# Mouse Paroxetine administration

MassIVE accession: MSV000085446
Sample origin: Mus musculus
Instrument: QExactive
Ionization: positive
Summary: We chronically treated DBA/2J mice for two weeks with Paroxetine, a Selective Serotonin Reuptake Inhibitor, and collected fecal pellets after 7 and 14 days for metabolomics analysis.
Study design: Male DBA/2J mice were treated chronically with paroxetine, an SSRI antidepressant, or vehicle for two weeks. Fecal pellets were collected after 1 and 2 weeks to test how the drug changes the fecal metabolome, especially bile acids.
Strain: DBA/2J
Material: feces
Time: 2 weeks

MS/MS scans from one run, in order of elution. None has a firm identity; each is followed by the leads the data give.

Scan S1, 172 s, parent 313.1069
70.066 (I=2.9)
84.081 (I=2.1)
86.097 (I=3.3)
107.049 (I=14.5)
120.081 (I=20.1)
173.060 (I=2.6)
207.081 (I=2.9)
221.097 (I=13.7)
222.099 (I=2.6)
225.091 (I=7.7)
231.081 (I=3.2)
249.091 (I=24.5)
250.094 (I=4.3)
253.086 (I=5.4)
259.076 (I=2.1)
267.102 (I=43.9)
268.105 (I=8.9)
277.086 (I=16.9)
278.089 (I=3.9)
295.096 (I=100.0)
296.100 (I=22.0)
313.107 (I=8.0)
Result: Neutral losses: H2O to 295.096, 2 H2O to 277.086, CH2O2 to 267.102, CH2O2 + H2O to 249.091. Formula candidates: C10H21N2O7S+ 0.21. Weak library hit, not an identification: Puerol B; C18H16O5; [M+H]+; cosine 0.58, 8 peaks.

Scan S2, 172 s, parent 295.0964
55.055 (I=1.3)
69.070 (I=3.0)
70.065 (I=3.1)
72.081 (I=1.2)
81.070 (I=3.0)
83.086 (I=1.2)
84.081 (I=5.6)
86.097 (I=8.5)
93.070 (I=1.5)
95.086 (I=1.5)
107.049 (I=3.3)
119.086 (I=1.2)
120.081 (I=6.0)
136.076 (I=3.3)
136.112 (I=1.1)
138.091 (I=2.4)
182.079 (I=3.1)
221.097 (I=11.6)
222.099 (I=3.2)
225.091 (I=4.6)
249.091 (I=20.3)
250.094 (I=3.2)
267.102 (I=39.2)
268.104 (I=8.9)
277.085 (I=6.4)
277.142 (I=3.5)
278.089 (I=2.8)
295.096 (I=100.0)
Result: Neutral losses: H2O to 277.085, CO to 267.102, CH2O2 to 249.091, C2H2O3 to 221.097. Fragments with one fitting formula: 86.097 C5H12N+, 84.081 C5H10N+, 81.070 C6H9+, 70.065 C4H8N+, 69.070 C5H9+. Commonly read as 86.097 (leucine or isoleucine immonium), though other structures fit. Formula candidates: C10H19N2O6S+ 0.23. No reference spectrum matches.

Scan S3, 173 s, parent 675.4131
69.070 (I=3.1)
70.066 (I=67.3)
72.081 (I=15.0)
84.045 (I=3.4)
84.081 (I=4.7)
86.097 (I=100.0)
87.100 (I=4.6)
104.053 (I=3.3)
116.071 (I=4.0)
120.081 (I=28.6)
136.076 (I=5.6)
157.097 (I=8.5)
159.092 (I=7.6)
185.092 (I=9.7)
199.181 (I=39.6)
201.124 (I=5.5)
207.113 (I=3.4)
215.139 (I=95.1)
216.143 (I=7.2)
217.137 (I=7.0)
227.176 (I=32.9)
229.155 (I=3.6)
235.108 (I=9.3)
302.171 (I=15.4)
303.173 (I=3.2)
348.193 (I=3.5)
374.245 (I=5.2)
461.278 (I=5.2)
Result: Fragments with one fitting formula: 159.092 C10H11N2+, 157.097 C7H13N2O2+, 136.076 C8H10NO+, 86.097 C5H12N+, 72.081 C4H10N+, 70.066 C4H8N+. Commonly read as 86.097 (leucine or isoleucine immonium), 70.066 (proline immonium), though other structures fit. No confident formula. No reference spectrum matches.

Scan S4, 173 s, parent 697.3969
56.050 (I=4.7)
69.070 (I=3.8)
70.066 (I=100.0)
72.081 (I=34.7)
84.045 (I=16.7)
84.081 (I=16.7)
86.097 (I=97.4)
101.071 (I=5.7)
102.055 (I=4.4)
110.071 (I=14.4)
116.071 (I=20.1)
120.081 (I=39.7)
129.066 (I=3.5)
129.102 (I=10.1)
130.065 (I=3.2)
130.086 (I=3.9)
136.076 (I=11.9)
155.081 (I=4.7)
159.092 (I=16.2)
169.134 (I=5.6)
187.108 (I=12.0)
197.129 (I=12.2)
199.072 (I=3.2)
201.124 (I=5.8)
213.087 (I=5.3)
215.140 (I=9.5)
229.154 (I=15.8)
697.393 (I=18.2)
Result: Fragments with one fitting formula: 169.134 C9H17N2O+, 159.092 C10H11N2+, 116.071 C5H10NO2+, 101.071 C4H9N2O+, 86.097 C5H12N+, 84.081 C5H10N+, 84.045 C4H6NO+, 72.081 C4H10N+, 70.066 C4H8N+. Commonly read as 159.092 (tryptophan immonium), 86.097 (leucine or isoleucine immonium), 84.081 (lysine or pipecolate immonium), though other structures fit. No confident formula. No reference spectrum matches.

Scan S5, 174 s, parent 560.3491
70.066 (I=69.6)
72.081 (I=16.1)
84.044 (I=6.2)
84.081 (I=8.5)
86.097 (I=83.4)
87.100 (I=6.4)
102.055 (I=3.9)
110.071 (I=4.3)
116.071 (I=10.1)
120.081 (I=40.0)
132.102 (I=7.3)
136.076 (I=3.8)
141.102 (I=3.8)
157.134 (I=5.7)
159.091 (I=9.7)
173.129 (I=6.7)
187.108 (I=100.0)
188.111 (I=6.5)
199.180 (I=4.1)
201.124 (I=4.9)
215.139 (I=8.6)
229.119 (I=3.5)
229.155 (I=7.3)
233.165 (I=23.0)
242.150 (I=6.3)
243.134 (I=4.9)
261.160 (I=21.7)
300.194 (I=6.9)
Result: Fragments with one fitting formula: 159.091 C10H11N2+, 116.071 C5H10NO2+, 86.097 C5H12N+, 84.081 C5H10N+, 84.044 C4H6NO+, 72.081 C4H10N+, 70.066 C4H8N+. Commonly read as 86.097 (leucine or isoleucine immonium), 70.066 (proline immonium), though other structures fit. Formula candidates: C34H46N3O4+ 0.10. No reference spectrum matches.

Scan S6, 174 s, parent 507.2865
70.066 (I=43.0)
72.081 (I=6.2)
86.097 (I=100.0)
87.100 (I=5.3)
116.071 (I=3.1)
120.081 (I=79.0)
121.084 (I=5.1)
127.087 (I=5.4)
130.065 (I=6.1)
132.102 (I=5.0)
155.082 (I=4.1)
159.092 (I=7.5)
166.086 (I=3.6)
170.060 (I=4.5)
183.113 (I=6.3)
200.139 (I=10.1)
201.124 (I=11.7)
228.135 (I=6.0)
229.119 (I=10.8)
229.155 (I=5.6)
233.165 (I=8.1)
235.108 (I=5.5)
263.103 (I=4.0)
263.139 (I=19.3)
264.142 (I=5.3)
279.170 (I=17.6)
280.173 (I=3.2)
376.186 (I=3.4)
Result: Fragments with one fitting formula: 159.092 C10H11N2+, 130.065 C9H8N+, 86.097 C5H12N+, 72.081 C4H10N+, 70.066 C4H8N+. Commonly read as 86.097 (leucine or isoleucine immonium), 70.066 (proline immonium), though other structures fit. No confident formula. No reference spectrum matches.

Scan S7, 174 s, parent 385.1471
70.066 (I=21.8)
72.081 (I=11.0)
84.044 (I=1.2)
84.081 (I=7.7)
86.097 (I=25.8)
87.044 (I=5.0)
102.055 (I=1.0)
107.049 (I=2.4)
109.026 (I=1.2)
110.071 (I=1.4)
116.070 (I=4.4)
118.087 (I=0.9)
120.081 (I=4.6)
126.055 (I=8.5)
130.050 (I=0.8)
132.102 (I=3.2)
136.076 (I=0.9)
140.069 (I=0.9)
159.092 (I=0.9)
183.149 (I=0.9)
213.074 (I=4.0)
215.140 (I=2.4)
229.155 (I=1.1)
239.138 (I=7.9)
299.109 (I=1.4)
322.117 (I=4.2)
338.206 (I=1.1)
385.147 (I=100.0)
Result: Fragments with one fitting formula: 116.070 C5H10NO2+, 87.044 C4H7O2+, 86.097 C5H12N+, 84.081 C5H10N+, 72.081 C4H10N+, 70.066 C4H8N+. Commonly read as 86.097 (leucine or isoleucine immonium), 84.081 (lysine or pipecolate immonium), 70.066 (proline immonium), though other structures fit. No confident formula. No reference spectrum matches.

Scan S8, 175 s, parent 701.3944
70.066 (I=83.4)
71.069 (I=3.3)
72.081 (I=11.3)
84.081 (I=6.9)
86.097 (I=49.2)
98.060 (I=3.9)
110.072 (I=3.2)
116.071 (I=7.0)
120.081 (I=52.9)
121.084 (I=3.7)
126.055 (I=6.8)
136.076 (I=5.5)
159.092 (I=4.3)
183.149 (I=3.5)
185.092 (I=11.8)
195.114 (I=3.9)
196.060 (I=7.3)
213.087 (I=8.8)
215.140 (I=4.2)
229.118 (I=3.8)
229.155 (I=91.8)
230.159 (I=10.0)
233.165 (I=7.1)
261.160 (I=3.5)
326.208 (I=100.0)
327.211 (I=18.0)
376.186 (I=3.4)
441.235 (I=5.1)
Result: Fragments with one fitting formula: 126.055 C6H8NO2+, 116.071 C5H10NO2+, 86.097 C5H12N+, 84.081 C5H10N+, 72.081 C4H10N+, 70.066 C4H8N+. Commonly read as 86.097 (leucine or isoleucine immonium), 70.066 (proline immonium), though other structures fit. No confident formula. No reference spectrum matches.

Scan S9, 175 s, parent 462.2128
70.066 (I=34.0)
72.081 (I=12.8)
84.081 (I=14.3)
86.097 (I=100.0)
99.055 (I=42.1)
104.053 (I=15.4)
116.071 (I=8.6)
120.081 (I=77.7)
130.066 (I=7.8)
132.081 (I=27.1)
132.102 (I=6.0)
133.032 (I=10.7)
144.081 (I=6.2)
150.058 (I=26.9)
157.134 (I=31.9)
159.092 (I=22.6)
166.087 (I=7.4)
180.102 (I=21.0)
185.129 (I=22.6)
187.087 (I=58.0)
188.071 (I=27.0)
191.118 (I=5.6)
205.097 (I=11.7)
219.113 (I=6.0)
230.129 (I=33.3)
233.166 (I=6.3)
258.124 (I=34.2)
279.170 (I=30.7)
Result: [M+H]+ of C25H27N5O4; probably CC(N)C(=O)NC(Cc1c[nH]c2ccccc12)C(=O)NC(Cc1c[nH]c2ccccc12)C(=O)O or a near isomer. (p = 0.75).
Assigned peaks: 279.170 C15H23N2O3+; 258.124 C14H16N3O2+; 233.166 C14H21N2O+; 230.129 C13H16N3O+; 219.113 C12H15N2O2+; 205.097 C11H13N2O2+; 191.118 C11H15N2O+; 188.071 C11H10NO2+; 187.087 C11H11N2O+; 185.129 C9H17N2O2+; 180.102 C10H14NO2+; 166.087 C9H12NO2+; 159.092 C10H11N2+; 157.134 C8H17N2O+; 144.081 C10H10N+; 132.102 C6H14NO2+; 132.081 C9H10N+; 130.066 C9H8N+; 116.071 C5H10NO2+; 99.055 C4H7N2O+; 86.097 C5H12N+; 84.081 C5H10N+; 72.081 C4H10N+; 70.066 C4H8N+
Structure candidates for C25H27N5O4 [M+H]+, most likely first: CC(N)C(=O)NC(Cc1c[nH]c2ccccc12)C(=O)NC(Cc1c[nH]c2ccccc12)C(=O)O, p=75%; CC(NC(=O)C(N)Cc1c[nH]c2ccccc12)C(=O)NC(Cc1c[nH]c2ccccc12)C(=O)O, p=6%; not listed, p=19%

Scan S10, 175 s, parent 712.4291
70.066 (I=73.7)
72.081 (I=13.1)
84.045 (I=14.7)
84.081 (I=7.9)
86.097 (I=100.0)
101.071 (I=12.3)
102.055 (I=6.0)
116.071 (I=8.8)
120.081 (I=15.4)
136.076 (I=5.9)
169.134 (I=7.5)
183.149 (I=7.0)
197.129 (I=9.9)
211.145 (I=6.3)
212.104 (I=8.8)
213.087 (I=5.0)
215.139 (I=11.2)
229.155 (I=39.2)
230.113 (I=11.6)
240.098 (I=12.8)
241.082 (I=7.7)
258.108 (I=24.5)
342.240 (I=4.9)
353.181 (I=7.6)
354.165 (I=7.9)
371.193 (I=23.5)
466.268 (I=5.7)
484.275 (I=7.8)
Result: Fragments with one fitting formula: 116.071 C5H10NO2+, 102.055 C4H8NO2+, 101.071 C4H9N2O+, 86.097 C5H12N+, 84.081 C5H10N+, 84.045 C4H6NO+, 72.081 C4H10N+, 70.066 C4H8N+. Commonly read as 86.097 (leucine or isoleucine immonium), 70.066 (proline immonium), though other structures fit. No confident formula. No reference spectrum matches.

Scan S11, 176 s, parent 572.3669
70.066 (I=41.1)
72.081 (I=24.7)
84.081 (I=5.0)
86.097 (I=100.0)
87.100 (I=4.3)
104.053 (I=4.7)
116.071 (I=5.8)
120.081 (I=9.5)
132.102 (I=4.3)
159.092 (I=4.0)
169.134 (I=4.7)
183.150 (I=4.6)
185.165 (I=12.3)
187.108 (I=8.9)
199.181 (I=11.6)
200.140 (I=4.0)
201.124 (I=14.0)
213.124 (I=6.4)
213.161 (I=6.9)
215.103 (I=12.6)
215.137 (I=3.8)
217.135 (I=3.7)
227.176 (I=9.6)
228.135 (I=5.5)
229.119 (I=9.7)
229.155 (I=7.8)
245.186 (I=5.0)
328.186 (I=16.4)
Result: Fragments with one fitting formula: 116.071 C5H10NO2+, 86.097 C5H12N+, 84.081 C5H10N+, 72.081 C4H10N+, 70.066 C4H8N+. Commonly read as 86.097 (leucine or isoleucine immonium), 70.066 (proline immonium), though other structures fit. No confident formula. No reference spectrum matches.

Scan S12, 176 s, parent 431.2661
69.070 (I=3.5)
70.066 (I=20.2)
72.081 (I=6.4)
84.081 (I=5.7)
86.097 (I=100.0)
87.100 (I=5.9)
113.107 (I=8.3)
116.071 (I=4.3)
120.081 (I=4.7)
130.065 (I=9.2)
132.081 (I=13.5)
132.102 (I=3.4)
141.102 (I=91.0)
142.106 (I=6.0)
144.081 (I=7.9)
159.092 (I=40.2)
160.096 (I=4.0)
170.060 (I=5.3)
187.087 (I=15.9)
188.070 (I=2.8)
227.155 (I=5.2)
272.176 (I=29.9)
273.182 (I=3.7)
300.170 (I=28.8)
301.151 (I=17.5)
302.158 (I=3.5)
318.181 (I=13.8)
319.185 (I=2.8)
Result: Likely formula C23H34N4O4 ([M+H]+, ion C23H35N4O4+). (p = 1.00).
Assigned peaks: 318.181 C17H24N3O3+; 300.170 C17H22N3O2+; 272.176 C16H22N3O+; 227.155 C15H19N2+; 187.087 C11H11N2O+; 170.060 C11H8NO+; 159.092 C10H11N2+; 144.081 C10H10N+; 141.102 C7H13N2O+; 132.081 C9H10N+; 130.065 C9H8N+; 116.071 C5H10NO2+; 113.107 C6H13N2+; 86.097 C5H12N+; 84.081 C5H10N+; 72.081 C4H10N+; 70.066 C4H8N+
Structure candidates for C23H34N4O4 [M+H]+, most likely first: CCC(C)C(N)C(=O)NC(Cc1c[nH]c2ccccc12)C(=O)NC(C(=O)O)C(C)CC, p=6%; CCC(C)C(NC(=O)C(Cc1c[nH]c2ccccc12)NC(=O)C(N)CC(C)C)C(=O)O, p=4%; not listed, p=90%

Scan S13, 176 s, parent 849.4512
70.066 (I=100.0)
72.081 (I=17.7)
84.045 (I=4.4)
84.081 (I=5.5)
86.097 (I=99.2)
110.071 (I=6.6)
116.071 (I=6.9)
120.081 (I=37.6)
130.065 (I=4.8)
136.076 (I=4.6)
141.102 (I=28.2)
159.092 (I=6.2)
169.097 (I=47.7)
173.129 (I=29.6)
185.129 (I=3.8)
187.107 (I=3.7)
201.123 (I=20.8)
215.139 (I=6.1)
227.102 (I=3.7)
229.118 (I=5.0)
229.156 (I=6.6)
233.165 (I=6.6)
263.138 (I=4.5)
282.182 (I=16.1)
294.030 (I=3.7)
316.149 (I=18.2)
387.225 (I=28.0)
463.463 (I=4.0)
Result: Fragments with one fitting formula: 159.092 C10H11N2+, 116.071 C5H10NO2+, 86.097 C5H12N+, 84.081 C5H10N+, 72.081 C4H10N+, 70.066 C4H8N+. Commonly read as 86.097 (leucine or isoleucine immonium), 70.066 (proline immonium), though other structures fit. No confident formula. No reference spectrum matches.

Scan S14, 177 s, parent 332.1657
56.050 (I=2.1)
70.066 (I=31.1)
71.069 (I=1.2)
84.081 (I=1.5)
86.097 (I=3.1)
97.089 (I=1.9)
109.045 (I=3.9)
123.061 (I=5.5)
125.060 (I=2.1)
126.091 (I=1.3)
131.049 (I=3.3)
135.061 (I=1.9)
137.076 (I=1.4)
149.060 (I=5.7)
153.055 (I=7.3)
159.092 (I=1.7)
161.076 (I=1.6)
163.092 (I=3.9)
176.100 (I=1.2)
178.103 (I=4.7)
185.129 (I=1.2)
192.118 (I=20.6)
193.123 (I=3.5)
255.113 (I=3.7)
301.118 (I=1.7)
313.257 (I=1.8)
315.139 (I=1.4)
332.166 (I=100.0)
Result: Tentatively COc1cc(OCC2CNCCC2c2ccc(F)cc2)ccc1O (C19H22FNO3, [M+H]+). (p = 0.64).
Assigned peaks: 332.166 C19H23FNO3+ (precursor); 315.139 C19H20FO3+ (loss of NH3); 192.118 C12H15FN+; 178.103 C11H13FN+; 163.092 C11H12F+; 161.076 C11H10F+; 153.055 C8H9O3+; 149.060 C9H9O2+; 137.076 C9H10F+; 135.061 C9H8F+; 131.049 C9H7O+; 126.091 C7H12NO+; 125.060 C7H9O2+; 123.061 C8H8F+; 109.045 C7H6F+; 86.097 C5H12N+; 84.081 C5H10N+; 70.066 C4H8N+; 56.050 C3H6N+
Structure candidates for C19H22FNO3 [M+H]+, most likely first: COc1cc(OCC2CNCCC2c2ccc(F)cc2)ccc1O, p=64%; COc1ccc(OCC2CNCCC2c2ccc(F)cc2)cc1O, p=7%; not listed, p=29%

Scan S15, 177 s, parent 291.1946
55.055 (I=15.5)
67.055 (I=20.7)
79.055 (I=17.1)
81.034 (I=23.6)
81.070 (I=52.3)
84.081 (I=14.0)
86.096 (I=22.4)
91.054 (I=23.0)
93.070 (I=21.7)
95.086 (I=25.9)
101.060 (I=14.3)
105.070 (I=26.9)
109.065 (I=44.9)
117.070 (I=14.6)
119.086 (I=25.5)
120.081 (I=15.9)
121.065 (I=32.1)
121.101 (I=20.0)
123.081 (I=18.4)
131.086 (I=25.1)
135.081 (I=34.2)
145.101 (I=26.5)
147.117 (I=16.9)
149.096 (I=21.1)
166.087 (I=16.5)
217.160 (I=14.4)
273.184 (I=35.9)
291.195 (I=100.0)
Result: Neutral losses: H2O to 273.184. Fragments with one fitting formula: 147.117 C11H15+, 145.101 C11H13+, 131.086 C10H11+, 123.081 C8H11O+, 121.101 C9H13+, 119.086 C9H11+, 117.070 C9H9+, 105.070 C8H9+, 95.086 C7H11+, 93.070 C7H9+, 91.054 C7H7+, 86.096 C5H12N+, 84.081 C5H10N+, 81.070 C6H9+, 81.034 C5H5O+, 79.055 C6H7+, 67.055 C5H7+, 55.055 C4H7+. Commonly read as 91.054 (benzyl or tropylium), 86.096 (leucine or isoleucine immonium), 84.081 (lysine or pipecolate immonium), though other structures fit. No confident formula. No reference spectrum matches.

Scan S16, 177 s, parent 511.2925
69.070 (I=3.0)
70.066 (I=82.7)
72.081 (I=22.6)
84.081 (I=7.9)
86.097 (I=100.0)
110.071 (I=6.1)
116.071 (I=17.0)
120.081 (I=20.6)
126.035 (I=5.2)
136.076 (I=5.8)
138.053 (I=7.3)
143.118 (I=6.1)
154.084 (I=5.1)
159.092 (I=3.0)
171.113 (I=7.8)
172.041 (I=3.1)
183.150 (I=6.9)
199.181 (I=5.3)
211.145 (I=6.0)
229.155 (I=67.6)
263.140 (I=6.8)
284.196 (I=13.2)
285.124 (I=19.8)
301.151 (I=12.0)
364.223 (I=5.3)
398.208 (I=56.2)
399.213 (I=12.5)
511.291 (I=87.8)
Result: Tentative composition C26H40N4NaO5+. Another ion of the same compound would help confirm this. (p = 0.64).
Assigned peaks: 511.291 C26H40N4NaO5+ (precursor); 285.124 C16H17N2O3+; 229.155 C11H21N2O3+; 211.145 C11H19N2O2+; 199.181 C11H23N2O+; 183.150 C10H19N2O+; 171.113 C8H15N2O2+; 154.084 C6H13NNaO2+; 143.118 C7H15N2O+; 138.053 C5H9NNaO2+; 136.076 C8H10NO+; 116.071 C5H10NO2+; 110.071 C5H8N3+; 86.097 C5H12N+; 84.081 C5H10N+; 72.081 C4H10N+; 70.066 C4H8N+

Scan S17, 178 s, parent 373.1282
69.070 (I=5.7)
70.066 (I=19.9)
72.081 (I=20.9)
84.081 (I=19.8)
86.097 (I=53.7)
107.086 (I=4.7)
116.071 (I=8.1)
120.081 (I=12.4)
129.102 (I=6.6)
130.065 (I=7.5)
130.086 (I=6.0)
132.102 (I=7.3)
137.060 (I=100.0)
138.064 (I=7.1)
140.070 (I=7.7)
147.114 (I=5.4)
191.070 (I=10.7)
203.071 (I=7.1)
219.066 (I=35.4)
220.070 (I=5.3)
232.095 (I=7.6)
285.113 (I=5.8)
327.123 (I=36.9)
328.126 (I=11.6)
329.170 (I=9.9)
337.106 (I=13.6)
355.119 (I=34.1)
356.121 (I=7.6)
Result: Neutral losses: H2O to 355.119, 2 H2O to 337.106, CH2O2 to 327.123. Fragments with one fitting formula: 132.102 C6H14NO2+, 130.065 C9H8N+, 116.071 C5H10NO2+, 86.097 C5H12N+, 84.081 C5H10N+, 72.081 C4H10N+, 70.066 C4H8N+, 69.070 C5H9+. Commonly read as 86.097 (leucine or isoleucine immonium), 84.081 (lysine or pipecolate immonium), 70.066 (proline immonium), though other structures fit. No confident formula. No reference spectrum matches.

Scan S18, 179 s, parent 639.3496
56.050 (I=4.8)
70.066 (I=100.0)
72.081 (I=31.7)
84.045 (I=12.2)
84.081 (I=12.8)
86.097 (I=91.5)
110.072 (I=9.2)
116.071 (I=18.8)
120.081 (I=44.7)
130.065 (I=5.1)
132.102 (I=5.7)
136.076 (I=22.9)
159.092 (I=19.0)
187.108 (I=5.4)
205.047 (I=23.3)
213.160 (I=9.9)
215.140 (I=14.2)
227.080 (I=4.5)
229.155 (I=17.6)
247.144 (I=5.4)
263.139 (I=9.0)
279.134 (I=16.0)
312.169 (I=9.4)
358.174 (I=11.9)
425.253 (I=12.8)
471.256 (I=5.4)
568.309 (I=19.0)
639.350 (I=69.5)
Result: Likely formula C31H48N6O7 ([M+Na]+, ion C31H48N6NaO7+). Another ion of the same compound would help confirm this. (p = 0.88).
Assigned peaks: 639.350 C31H48N6NaO7+ (precursor); 568.309 C28H43N5NaO6+ (loss of C3H5NO); 263.139 C14H19N2O3+; 247.144 C14H19N2O2+; 229.155 C11H21N2O3+; 227.080 C11H12N2NaO2+; 213.160 C11H21N2O2+; 187.108 C8H15N2O3+; 159.092 C10H11N2+; 136.076 C8H10NO+; 132.102 C6H14NO2+; 130.065 C9H8N+; 116.071 C5H10NO2+; 110.072 C5H8N3+; 86.097 C5H12N+; 84.081 C5H10N+; 84.045 C4H6NO+; 72.081 C4H10N+; 70.066 C4H8N+; 56.050 C3H6N+

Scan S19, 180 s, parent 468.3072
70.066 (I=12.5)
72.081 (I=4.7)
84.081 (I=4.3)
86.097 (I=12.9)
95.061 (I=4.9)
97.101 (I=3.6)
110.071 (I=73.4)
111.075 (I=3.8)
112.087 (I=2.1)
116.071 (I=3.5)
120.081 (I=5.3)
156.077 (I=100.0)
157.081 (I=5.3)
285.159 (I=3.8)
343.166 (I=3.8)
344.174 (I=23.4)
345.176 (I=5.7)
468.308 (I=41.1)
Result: Likely formula C24H41N3O6 ([M+H]+, ion C24H42N3O6+). Likely class: Carboxylic acids and derivatives. A better scan would help confirm this. (p = 0.89).
Assigned peaks: 468.308 C24H42N3O6+ (precursor); 156.077 C6H10N3O2+; 110.071 C5H8N3+; 95.061 C5H7N2+; 86.097 C5H12N+; 84.081 C5H10N+; 72.081 C4H10N+; 70.066 C4H8N+
